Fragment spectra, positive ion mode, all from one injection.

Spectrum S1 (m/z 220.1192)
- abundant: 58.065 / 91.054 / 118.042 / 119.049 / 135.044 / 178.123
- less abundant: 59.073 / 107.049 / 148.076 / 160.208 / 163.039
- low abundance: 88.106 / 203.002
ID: Precursor loses C6H10O5 to 58.065. Small ions: 58.065 C3H8N+. Formula: undetermined. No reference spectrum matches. Eluted at 2.4 min.

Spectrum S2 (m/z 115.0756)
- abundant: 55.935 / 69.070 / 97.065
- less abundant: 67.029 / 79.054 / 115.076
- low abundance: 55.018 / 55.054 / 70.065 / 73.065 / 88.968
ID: C6H11O2+; most likely C6H10O2 as [M+H]+. No structure assigned. Eluted at 2.6 min.
Assigned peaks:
55.018 = C3H3O+
55.054 = C4H7+
69.070 = C5H9+
73.065 = C4H9O+
79.054 = C6H7+
97.065 = C6H9O+
115.076 = precursor
Possible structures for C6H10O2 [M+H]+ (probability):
Hexane-2,5-dione, CC(=O)CCC(C)=O 0.23
5-Hexanolide, CC1CCCC(=O)O1 0.08
2-hydroxycyclohexan-1-one, O=C1CCCCC1O 0.07
3-hydroxycyclohexanone, O=C1CCCC(O)C1 0.04
something else 0.58

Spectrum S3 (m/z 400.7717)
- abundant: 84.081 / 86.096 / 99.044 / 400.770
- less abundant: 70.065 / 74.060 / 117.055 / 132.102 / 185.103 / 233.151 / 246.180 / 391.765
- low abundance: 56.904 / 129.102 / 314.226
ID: Small ions: 132.102 C6H14NO2+, 117.055 C5H9O3+, 99.044 C5H7O2+, 86.096 C5H12N+, 84.081 C5H10N+, 74.060 C3H8NO+, 70.065 C4H8N+. Possible markers: 86.096 (leucine or isoleucine immonium), 84.081 (lysine or pipecolate immonium), 70.065 (proline immonium). Formula: undetermined. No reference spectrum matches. Eluted at 3.9 min.

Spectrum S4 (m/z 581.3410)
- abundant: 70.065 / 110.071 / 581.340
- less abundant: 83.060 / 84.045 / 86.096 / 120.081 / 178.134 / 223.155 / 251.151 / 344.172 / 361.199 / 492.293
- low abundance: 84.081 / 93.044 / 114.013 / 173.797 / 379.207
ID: C26H45N8O7+; most likely C26H44N8O7 as [M+H]+. No structure assigned. Eluted at 3.6 min.
Assigned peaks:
70.065 = C4H8N+
83.060 = C4H7N2+
84.045 = C4H6NO+
84.081 = C5H10N+
86.096 = C5H12N+
93.044 = C5H5N2+
110.071 = C5H8N3+
120.081 = C8H10N+
178.134 = C10H16N3+
223.155 = C11H19N4O+
251.151 = C12H19N4O2+
344.172 = C17H22N5O3+
361.199 = C17H25N6O3+
492.293 = C23H38N7O5+
581.340 = precursor
Possible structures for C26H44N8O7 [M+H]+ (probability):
CC(C)CC(NC(=O)C(N)Cc1cnc[nH]1)C(=O)NC(CCC(N)=O)C(=O)NC(CC(C)C)C(=O)NC(C)C(=O)O (in silico) 0.08
CC(C)CC(N)C(=O)NC(Cc1cnc[nH]1)C(=O)NC(CCC(N)=O)C(=O)NC(CC(C)C)C(=O)NC(C)C(=O)O (in silico) 0.04
something else 0.88

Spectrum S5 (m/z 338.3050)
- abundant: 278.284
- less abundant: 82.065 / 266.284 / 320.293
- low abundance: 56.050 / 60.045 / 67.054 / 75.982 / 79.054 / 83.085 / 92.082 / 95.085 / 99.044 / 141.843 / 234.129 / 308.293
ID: Probably Cer 21:1;O2, C21H41NO3, as [M+H-H2O]+. Eluted at 8.3 min.
Assigned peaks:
56.050 = C3H6N+
60.045 = C2H6NO+
67.054 = C5H7+
79.054 = C6H7+
82.065 = C5H8N+
83.085 = C6H11+
95.085 = C7H11+
99.044 = C5H7O2+
266.284 = C18H36N+
278.284 = C19H36N+

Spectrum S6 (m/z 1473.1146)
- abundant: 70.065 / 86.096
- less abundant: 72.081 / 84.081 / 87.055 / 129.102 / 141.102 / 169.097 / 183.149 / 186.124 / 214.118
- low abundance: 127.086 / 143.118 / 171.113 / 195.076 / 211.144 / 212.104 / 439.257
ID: Small ions: 171.113 C8H15N2O2+, 169.097 C8H13N2O2+, 143.118 C7H15N2O+, 141.102 C7H13N2O+, 129.102 C6H13N2O+, 127.086 C6H11N2O+, 87.055 C3H7N2O+, 86.096 C5H12N+, 84.081 C5H10N+, 72.081 C4H10N+, 70.065 C4H8N+. Possible markers: 86.096 (leucine or isoleucine immonium), 70.065 (proline immonium). Formula: undetermined. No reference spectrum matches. Eluted at 6.2 min.

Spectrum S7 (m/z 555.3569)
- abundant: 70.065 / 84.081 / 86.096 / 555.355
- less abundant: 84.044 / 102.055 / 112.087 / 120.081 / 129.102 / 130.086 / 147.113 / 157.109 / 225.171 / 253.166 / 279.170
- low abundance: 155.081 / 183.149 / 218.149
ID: Small ions: 157.109 C6H13N4O+, 155.081 C7H11N2O2+, 147.113 C6H15N2O2+, 130.086 C6H12NO2+, 129.102 C6H13N2O+, 120.081 C8H10N+, 112.087 C5H10N3+, 102.055 C4H8NO2+, 86.096 C5H12N+, 84.081 C5H10N+, 84.044 C4H6NO+, 70.065 C4H8N+. Possible markers: 120.081 (phenylalanine immonium), 86.096 (leucine or isoleucine immonium), 84.081 (lysine or pipecolate immonium). Formula: undetermined. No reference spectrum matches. Eluted at 4.0 min.

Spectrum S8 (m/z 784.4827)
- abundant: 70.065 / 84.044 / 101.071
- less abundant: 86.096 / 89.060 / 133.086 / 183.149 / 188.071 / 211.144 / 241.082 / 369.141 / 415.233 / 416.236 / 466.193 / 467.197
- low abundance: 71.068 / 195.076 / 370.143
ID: Small ions: 133.086 C6H13O3+, 101.071 C4H9N2O+, 89.060 C4H9O2+, 86.096 C5H12N+, 84.044 C4H6NO+, 70.065 C4H8N+. Possible markers: 84.044 (glutamate or glutamine fragment), 70.065 (proline immonium). Formula: undetermined. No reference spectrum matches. Eluted at 4.6 min.

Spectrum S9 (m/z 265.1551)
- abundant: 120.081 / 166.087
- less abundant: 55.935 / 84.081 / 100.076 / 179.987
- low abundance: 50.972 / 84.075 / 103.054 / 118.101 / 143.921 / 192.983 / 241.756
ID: [M+H]+ of C14H20N2O3; a weak lead is 2-(5-aminopentanoylamino)-3-phenylpropanoic acid, NCCCCC(=O)NC(Cc1ccccc1)C(=O)O or something close to it. Eluted at 1.7 min.
Assigned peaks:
84.081 = C5H10N+
100.076 = C5H10NO+
103.054 = C8H7+
120.081 = C8H10N+
166.087 = C9H12NO2+
Possible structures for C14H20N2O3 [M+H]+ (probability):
2-(5-aminopentanoylamino)-3-phenylpropanoic acid, NCCCCC(=O)NC(Cc1ccccc1)C(=O)O 0.23
2-(4-aminopentanoylamino)-3-phenylpropanoic acid, CC(N)CCC(=O)NC(Cc1ccccc1)C(=O)O 0.11
2-[(4-amino-2-methylbutanoyl)amino]-3-phenylpropanoic acid, CC(CCN)C(=O)NC(Cc1ccccc1)C(=O)O 0.04
something else 0.62

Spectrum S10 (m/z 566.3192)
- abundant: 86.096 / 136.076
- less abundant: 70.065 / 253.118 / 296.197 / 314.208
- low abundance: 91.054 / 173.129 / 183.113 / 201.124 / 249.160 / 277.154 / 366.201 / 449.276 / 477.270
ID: C27H44N5O8+; most likely C27H43N5O8 as [M+H]+. No structure assigned. Eluted at 4.2 min.
Assigned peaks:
70.065 = C4H8N+
86.096 = C5H12N+
136.076 = C8H10NO+
173.129 = C8H17N2O2+
183.113 = C9H15N2O2+
249.160 = C14H21N2O2+
253.118 = C12H17N2O4+
277.154 = C15H21N2O3+
296.197 = C15H26N3O3+
314.208 = C15H28N3O4+
449.276 = C23H37N4O5+
477.270 = C24H37N4O6+
Possible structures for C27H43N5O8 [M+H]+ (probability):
CC(C)CC(N)C(=O)NC(CO)C(=O)NC(CC(C)C)C(=O)NC(Cc1ccc(O)cc1)C(=O)NC(C)C(=O)O 0.08
CC(C)CC(NC(=O)C(N)CO)C(=O)NC(CC(C)C)C(=O)NC(Cc1ccc(O)cc1)C(=O)NC(C)C(=O)O (in silico) 0.04
something else 0.88

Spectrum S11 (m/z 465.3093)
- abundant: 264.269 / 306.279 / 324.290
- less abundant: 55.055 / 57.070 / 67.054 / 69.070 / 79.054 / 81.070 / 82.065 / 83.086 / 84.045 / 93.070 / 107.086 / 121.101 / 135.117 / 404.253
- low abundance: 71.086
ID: Probably PE-Cer 20:1;O2, C22H45N2O6P, as [M+H]+. Eluted at 7.0 min.
Assigned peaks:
55.055 = C4H7+
57.070 = C4H9+
67.054 = C5H7+
69.070 = C5H9+
71.086 = C5H11+
79.054 = C6H7+
81.070 = C6H9+
82.065 = C5H8N+
83.086 = C6H11+
84.045 = C4H6NO+
93.070 = C7H9+
107.086 = C8H11+
121.101 = C9H13+
135.117 = C10H15+
264.269 = C18H34N+
306.279 = C20H36NO+
324.290 = C20H38NO2+

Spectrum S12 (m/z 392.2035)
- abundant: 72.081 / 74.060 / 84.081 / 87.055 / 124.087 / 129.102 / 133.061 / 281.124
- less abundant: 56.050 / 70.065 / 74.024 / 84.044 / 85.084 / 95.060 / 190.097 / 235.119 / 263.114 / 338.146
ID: Small ions: 129.102 C6H13N2O+, 124.087 C6H10N3+, 95.060 C5H7N2+, 87.055 C3H7N2O+, 84.081 C5H10N+, 84.044 C4H6NO+, 74.060 C3H8NO+, 74.024 C2H4NO2+, 72.081 C4H10N+, 70.065 C4H8N+, 56.050 C3H6N+. Possible markers: 84.081 (lysine or pipecolate immonium). Formula candidates: C16H30N3O8+ (score 0.19, explains 88%). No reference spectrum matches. Eluted at 3.1 min.

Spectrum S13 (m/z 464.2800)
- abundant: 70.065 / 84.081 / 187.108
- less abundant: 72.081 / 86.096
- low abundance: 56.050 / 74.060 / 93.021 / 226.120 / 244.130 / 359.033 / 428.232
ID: Small ions: 86.096 C5H12N+, 84.081 C5H10N+, 74.060 C3H8NO+, 72.081 C4H10N+, 70.065 C4H8N+, 56.050 C3H6N+. Possible markers: 86.096 (leucine or isoleucine immonium), 84.081 (lysine or pipecolate immonium), 70.065 (proline immonium). Formula: undetermined. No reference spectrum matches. Eluted at 4.0 min.

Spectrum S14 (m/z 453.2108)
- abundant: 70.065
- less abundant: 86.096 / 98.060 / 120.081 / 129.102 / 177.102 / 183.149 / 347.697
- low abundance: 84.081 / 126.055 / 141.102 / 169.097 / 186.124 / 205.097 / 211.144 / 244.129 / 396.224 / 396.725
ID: Tentative composition C19H29N6O7+. Another ion of the same compound would help confirm this. Eluted at 3.2 min.
Assigned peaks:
70.065 = C4H8N+
84.081 = C5H10N+
86.096 = C5H12N+
98.060 = C5H8NO+
120.081 = C8H10N+
126.055 = C6H8NO2+
129.102 = C6H13N2O+
141.102 = C7H13N2O+
169.097 = C8H13N2O2+
177.102 = C10H13N2O+
183.149 = C10H19N2O+
186.124 = C8H16N3O2+
205.097 = C11H13N2O2+
211.144 = C11H19N2O2+
244.129 = C10H18N3O4+

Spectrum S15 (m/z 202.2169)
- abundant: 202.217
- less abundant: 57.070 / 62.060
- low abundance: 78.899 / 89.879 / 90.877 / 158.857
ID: Tentative composition C12H28NO+. Eluted at 5.4 min.

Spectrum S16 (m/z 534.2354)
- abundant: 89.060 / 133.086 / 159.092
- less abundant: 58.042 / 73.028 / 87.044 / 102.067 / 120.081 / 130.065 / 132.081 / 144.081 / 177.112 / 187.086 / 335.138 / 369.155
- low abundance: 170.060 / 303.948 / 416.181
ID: C28H32N5O6+; most likely C28H31N5O6 as [M+H]+. No structure assigned. Eluted at 4.9 min.
Assigned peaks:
73.028 = C3H5O2+
87.044 = C4H7O2+
120.081 = C8H10N+
130.065 = C9H8N+
132.081 = C9H10N+
144.081 = C10H10N+
159.092 = C10H11N2+
170.060 = C11H8NO+
187.086 = C11H11N2O+
335.138 = C18H17N5O2+•
369.155 = C19H21N4O4+
416.181 = C21H26N3O6+

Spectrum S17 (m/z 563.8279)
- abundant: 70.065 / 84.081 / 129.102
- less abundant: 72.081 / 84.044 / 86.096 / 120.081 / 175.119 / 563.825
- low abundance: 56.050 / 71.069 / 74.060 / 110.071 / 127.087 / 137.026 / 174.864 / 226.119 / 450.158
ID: Small ions: 129.102 C6H13N2O+, 127.087 C6H11N2O+, 120.081 C8H10N+, 86.096 C5H12N+, 84.081 C5H10N+, 84.044 C4H6NO+, 74.060 C3H8NO+, 72.081 C4H10N+, 70.065 C4H8N+, 56.050 C3H6N+. Possible markers: 120.081 (phenylalanine immonium), 86.096 (leucine or isoleucine immonium), 84.081 (lysine or pipecolate immonium). Formula: undetermined. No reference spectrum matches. Eluted at 3.5 min.

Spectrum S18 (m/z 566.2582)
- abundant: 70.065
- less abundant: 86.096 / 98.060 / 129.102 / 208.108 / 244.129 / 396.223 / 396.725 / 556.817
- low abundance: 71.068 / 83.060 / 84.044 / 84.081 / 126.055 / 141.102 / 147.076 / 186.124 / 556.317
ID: Tentative composition C27H37N5NaO7+. Another ion of the same compound would help confirm this. Eluted at 3.4 min.
Assigned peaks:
70.065 = C4H8N+
83.060 = C4H7N2+
84.044 = C4H6NO+
84.081 = C5H10N+
86.096 = C5H12N+
98.060 = C5H8NO+
126.055 = C6H8NO2+
129.102 = C6H13N2O+
141.102 = C7H13N2O+
147.076 = C5H11N2O3+
186.124 = C8H16N3O2+
208.108 = C10H14N3O2+
244.129 = C10H18N3O4+
396.223 = C18H30N5O5+

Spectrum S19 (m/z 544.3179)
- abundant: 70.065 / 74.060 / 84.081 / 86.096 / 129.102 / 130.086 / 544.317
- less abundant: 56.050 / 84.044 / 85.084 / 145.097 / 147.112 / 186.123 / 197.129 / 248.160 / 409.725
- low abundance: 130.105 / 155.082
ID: C24H43N6O8+; most likely C24H42N6O8 as [M+H]+. No structure assigned. What was isolated is the M+1 isotope of that ion. Eluted at 3.3 min.

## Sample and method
Sample origin: Homo sapiens
Acquired on: Q Exactive
Clinical group: cystic fibrosis
Treatment: before Trikafta
Project: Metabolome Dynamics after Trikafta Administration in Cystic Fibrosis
